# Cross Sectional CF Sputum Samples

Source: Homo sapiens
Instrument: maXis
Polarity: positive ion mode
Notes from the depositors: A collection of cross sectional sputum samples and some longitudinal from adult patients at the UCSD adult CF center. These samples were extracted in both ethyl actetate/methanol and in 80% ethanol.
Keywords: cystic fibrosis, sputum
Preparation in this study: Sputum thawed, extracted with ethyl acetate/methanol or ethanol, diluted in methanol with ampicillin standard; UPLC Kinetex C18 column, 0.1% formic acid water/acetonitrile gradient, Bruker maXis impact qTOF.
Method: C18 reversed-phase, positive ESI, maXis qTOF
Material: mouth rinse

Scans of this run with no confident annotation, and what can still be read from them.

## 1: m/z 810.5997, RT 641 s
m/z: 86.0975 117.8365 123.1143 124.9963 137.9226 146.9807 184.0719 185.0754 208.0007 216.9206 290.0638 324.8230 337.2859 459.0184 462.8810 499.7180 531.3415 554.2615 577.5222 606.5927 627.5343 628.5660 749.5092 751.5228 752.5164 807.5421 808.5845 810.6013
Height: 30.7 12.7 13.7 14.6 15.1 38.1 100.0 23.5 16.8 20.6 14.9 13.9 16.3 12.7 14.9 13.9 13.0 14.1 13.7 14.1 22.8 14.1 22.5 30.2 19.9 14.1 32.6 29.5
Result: Probably PC 38:4, C46H84NO8P, as [M+H]+.

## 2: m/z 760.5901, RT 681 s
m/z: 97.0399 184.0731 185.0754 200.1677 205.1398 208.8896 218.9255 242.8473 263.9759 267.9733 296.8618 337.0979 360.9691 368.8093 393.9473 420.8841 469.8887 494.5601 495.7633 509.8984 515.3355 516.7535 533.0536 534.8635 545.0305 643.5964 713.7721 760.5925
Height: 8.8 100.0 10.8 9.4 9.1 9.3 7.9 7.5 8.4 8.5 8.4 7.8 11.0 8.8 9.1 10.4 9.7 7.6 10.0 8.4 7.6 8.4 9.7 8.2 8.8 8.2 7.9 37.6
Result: A weak lead: PC 34:1, C42H82NO8P, [M+H]+. A better scan would help confirm this. Confidence 0.66.

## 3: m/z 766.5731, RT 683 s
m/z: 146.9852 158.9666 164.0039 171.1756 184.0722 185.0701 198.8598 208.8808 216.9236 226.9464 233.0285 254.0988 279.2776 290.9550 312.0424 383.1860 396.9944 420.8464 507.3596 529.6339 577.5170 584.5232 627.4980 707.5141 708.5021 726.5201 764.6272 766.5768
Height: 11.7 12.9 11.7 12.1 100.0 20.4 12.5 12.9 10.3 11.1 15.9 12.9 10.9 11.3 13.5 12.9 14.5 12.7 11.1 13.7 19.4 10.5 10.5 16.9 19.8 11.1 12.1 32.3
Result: Tentative composition C44H81NO7P+. A better scan would help confirm this.

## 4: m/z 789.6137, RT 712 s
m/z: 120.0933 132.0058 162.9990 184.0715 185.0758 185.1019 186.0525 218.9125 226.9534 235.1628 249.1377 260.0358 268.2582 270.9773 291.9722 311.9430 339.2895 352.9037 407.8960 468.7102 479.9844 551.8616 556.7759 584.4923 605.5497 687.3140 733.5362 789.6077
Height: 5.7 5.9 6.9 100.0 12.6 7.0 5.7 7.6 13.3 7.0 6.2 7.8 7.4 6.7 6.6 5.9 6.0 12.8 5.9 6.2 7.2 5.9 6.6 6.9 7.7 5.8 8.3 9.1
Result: Tentative composition C43H86N2O8P+.

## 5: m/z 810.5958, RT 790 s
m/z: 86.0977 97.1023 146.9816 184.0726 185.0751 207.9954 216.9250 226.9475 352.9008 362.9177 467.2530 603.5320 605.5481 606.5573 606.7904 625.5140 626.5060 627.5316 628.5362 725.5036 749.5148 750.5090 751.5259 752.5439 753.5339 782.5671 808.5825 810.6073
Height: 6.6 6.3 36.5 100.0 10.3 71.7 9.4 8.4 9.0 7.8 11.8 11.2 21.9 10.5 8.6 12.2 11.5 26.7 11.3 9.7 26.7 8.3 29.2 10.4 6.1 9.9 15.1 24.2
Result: A weak lead: PC 38:4, C46H84NO8P, [M+H]+. Confidence 0.57.
Peak formulas, by exact mass: m/z 467.2530 C25H40O6P+; m/z 603.5320 C39H71O4+; m/z 605.5481 C39H73O4+; m/z 625.5140 C34H74O7P+; m/z 627.5316 C41H71O4+; m/z 751.5259 C43H76O8P+ (C3H9N lost); m/z 782.5671 C44H81NO8P+ (C2H4 lost); m/z 810.6073 C46H85NO8P+ (precursor)
